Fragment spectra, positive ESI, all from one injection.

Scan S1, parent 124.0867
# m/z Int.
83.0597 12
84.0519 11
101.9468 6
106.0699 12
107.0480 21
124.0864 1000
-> The ion is C6H10N3+. Elutes at 8.2 min.

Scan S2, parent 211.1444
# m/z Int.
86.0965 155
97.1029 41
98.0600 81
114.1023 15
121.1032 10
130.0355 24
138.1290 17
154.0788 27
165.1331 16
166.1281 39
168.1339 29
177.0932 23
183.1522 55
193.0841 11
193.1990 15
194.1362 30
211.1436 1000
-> Likely formula C11H18N2O2 ([M+H]+, ion C11H19N2O2+). Elutes at 8.2 min.

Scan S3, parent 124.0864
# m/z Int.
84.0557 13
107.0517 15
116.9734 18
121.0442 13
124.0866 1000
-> The ion is C6H10N3+. This scan alone may not settle the call. Elutes at 8.2 min.

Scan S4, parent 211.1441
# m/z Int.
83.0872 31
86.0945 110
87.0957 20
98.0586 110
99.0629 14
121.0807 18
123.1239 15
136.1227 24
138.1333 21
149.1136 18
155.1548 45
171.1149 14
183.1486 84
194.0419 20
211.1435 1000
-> Likely formula C11H18N2O2 ([M+H]+, ion C11H19N2O2+). Elutes at 8.3 min.

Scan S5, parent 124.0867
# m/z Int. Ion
83.0595 58 C4H7N2+ (loss of C2H3N)
103.9531 13
106.0676 19
107.0596 14 C6H7N2+ (loss of NH3)
108.0415 10
115.9631 10
116.9715 15
124.0869 1000 C6H10N3+ precursor
-> The ion is C6H10N3+. This scan alone may not settle the call. Confidence 0.98. Elutes at 8.3 min.

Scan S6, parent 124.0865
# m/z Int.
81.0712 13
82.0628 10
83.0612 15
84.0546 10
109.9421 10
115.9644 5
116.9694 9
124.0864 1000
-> The ion is C6H10N3+. Elutes at 8.3 min.

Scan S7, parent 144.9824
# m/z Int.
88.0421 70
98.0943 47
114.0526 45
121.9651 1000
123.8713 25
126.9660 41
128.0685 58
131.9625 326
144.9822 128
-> Likely inorganic or metal-containing ion. Confidence 0.80. Elutes at 8.3 min.

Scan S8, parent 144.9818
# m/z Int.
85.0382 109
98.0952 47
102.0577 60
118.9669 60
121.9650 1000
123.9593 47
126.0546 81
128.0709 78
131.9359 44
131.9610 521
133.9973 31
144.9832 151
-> Likely inorganic or metal-containing ion. Confidence 0.80. Elutes at 8.4 min.

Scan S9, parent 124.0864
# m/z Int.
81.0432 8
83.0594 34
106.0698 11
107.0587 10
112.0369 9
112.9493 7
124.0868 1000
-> The ion is C6H10N3+. This scan alone may not settle the call. Elutes at 8.4 min.

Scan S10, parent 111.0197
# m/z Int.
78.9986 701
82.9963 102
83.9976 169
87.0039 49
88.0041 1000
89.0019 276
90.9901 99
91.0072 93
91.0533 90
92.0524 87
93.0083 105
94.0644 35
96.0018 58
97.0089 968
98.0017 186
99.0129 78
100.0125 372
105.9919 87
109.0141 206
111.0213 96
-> Best ion formula, uncertain: C2H8O3P+. This scan alone may not settle the call. Much of the strong signal is not assigned to this ion. Elutes at 8.6 min.

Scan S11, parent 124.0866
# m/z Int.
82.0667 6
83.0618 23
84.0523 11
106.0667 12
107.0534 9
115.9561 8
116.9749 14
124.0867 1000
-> The ion is C6H10N3+. This scan alone may not settle the call. Elutes at 8.7 min.

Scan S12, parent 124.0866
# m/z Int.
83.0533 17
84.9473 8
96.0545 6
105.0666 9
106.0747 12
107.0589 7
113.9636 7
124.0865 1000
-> Best ion formula, uncertain: C6H10N3+. Elutes at 8.7 min.

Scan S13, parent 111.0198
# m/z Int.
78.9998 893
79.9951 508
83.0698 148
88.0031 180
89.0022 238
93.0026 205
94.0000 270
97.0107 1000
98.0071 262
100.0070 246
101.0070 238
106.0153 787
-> Best ion formula, uncertain: C2H8O3P+. This scan alone may not settle the call. Elutes at 8.7 min.

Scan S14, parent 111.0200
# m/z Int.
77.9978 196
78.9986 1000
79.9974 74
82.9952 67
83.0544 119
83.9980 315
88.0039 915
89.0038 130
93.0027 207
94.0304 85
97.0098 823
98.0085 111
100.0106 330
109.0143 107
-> Best ion formula, uncertain: C2H8O3P+. This scan alone may not settle the call. Much of the strong signal is not assigned to this ion. Elutes at 8.8 min.

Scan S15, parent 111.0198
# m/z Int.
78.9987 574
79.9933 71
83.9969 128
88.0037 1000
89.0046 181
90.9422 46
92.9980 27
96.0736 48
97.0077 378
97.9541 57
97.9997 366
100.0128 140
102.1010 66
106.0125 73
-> Best ion formula, uncertain: C2H8O3P+. This scan alone may not settle the call. Much of the strong signal is not assigned to this ion. Elutes at 8.8 min.

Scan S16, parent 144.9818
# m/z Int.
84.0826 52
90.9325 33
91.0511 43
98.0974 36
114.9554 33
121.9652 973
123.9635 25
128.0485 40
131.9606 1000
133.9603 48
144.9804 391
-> Likely inorganic or metal-containing ion. Confidence 0.80. Elutes at 8.9 min.

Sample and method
MS platform: maXis
Method: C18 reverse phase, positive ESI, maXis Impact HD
Run type: blank
Title: HMP cultures full set
Keywords: bacteria, cultures, gut
